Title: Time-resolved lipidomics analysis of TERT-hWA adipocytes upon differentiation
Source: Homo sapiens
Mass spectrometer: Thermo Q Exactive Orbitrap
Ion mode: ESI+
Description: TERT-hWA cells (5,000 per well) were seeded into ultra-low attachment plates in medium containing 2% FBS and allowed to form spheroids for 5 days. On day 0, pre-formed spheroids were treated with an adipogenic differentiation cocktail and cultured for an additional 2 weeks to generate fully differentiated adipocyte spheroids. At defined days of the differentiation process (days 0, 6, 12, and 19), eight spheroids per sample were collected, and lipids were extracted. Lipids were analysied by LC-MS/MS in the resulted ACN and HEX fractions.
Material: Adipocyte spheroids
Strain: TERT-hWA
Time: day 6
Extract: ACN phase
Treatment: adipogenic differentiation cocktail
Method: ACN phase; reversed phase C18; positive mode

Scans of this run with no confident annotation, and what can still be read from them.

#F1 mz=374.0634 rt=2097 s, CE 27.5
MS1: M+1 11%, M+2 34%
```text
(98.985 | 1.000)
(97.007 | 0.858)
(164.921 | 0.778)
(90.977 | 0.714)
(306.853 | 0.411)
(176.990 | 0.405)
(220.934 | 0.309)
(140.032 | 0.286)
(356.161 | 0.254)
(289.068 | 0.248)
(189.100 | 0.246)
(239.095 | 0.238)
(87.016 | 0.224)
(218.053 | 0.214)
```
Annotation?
Reads as inorganic or metal-containing ion.

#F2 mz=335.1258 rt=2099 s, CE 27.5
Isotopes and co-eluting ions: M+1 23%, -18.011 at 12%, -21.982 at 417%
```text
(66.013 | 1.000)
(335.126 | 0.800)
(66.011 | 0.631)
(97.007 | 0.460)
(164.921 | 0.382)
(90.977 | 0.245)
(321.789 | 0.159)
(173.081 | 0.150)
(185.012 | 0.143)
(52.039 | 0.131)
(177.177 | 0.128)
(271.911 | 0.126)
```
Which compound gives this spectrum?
Ion formula C19H20NaO4+; adduct and structure open. This ion alone may not settle the call. Much of the strong signal is not assigned to this ion.

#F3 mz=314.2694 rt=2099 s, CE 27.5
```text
(91.055 | 1.000) "C7H7+"
(92.058 | 0.432)
(279.232 | 0.313) "C18H31O2+"
(150.027 | 0.199)
(149.024 | 0.193)
(97.006 | 0.162)
(97.009 | 0.131)
(305.272 | 0.076)
(256.811 | 0.070)
(95.050 | 0.069) "C6H7O+"
(192.074 | 0.069)
(112.852 | 0.068)
(56.916 | 0.068)
(169.942 | 0.068)
```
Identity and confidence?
A weak lead: FA 18:2;O, C18H32O3, [M+NH4]+. The spectrum may be mixed.
